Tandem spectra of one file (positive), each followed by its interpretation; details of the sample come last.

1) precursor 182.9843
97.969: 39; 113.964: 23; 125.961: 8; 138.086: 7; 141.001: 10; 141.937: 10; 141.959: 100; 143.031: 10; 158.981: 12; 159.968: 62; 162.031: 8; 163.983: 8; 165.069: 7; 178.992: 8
Likely inorganic or metal-containing ion. Estimated probability 0.80. Retention time: 895 s.

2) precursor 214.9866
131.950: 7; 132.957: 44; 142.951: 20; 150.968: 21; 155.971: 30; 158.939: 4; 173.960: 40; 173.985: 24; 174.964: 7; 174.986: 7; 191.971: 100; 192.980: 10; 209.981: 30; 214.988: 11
Likely inorganic or metal-containing ion. Estimated probability 0.80. Retention time: 883 s.

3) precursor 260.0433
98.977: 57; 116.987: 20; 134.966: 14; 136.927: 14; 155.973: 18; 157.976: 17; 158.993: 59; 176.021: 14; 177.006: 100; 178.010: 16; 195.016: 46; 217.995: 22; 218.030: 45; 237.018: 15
Reads as calcium adduct ion (CaC8H14NO6+). This scan alone may not settle the call. Estimated probability 0.93. Retention time: 878 s.

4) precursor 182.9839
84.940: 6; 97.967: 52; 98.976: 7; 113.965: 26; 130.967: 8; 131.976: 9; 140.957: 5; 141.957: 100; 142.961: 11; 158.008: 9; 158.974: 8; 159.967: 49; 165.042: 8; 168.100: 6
Likely inorganic or metal-containing ion. Estimated probability 0.80. Retention time: 894 s.

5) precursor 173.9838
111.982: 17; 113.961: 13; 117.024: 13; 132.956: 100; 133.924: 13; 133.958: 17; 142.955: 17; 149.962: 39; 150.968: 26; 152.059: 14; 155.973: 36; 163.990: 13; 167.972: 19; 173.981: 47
Best ion formula, uncertain: C5H4NO4S+. This scan alone may not settle the call. Some main peaks are unassigned, so the spectrum may be mixed. Retention time: 894 s.

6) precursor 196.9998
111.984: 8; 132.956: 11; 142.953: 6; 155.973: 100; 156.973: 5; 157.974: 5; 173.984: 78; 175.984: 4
Likely inorganic or metal-containing ion. Estimated probability 0.80. Retention time: 893 s.

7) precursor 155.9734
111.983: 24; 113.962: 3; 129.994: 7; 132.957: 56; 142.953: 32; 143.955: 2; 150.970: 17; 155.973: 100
Likely inorganic or metal-containing ion. Estimated probability 0.80. Retention time: 868 s.

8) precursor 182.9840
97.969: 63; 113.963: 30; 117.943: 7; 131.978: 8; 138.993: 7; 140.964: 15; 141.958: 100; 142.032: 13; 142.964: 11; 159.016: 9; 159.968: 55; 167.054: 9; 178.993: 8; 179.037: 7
Likely inorganic or metal-containing ion. Estimated probability 0.80. Retention time: 896 s.

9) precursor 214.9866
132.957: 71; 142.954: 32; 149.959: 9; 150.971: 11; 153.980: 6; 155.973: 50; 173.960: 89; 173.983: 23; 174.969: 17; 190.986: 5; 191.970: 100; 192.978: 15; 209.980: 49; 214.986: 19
Likely inorganic or metal-containing ion. Estimated probability 0.80. Retention time: 882 s.

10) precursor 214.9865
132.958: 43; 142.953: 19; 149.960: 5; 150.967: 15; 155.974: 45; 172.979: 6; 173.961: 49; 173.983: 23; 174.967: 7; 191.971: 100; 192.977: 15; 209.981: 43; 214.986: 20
Likely inorganic or metal-containing ion. Estimated probability 0.80. Retention time: 880 s.

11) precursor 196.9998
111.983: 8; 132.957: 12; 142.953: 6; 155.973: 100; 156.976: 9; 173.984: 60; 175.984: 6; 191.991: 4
Likely inorganic or metal-containing ion. Estimated probability 0.80. Retention time: 894 s.

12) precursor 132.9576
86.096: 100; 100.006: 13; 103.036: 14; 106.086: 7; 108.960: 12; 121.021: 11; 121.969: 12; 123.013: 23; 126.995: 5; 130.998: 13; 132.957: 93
Reads as iron adduct ion (FeC2H5O3+). This scan alone may not settle the call. Estimated probability 0.94. Retention time: 868 s.

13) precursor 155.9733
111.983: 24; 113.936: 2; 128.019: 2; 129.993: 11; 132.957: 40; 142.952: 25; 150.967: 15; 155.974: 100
Likely inorganic or metal-containing ion. Estimated probability 0.80. Retention time: 869 s.

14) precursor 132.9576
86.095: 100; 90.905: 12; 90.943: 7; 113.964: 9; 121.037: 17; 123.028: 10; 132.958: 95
Reads as iron adduct ion (FeC2H5O3+). This scan alone may not settle the call. Estimated probability 0.95. Retention time: 870 s.

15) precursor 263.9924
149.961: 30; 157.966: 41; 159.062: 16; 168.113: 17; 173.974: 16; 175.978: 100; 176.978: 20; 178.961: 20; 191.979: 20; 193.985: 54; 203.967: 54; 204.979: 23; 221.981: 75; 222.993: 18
Precursor loses C2H2O to 221.981. Retention time: 887 s.

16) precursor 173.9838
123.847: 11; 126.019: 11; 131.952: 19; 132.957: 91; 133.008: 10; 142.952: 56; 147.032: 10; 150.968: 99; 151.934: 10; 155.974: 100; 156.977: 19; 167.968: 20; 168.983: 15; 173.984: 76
Likely inorganic or metal-containing ion. Estimated probability 0.80. Retention time: 896 s.

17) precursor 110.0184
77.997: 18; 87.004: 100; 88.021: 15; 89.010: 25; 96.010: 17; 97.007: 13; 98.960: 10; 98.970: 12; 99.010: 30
Reads as magnesium adduct ion (MgC2H7O2Na+). Estimated probability 0.81. Retention time: 874 s.

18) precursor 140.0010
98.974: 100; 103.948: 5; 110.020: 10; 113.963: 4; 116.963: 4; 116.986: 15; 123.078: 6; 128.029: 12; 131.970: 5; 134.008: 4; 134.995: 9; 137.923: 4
Likely inorganic or metal-containing ion. Estimated probability 0.80. Retention time: 883 s.

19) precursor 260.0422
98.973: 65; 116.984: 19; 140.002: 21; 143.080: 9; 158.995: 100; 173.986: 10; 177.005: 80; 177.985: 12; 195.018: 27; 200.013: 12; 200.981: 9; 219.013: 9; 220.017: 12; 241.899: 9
Reads as calcium adduct ion (CaC8H14NO6+). This scan alone may not settle the call. Estimated probability 0.91. Retention time: 880 s.

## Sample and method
Organism: Mus musculus
Acquired on: maXis
Health: autism spectrum disorder model
Study: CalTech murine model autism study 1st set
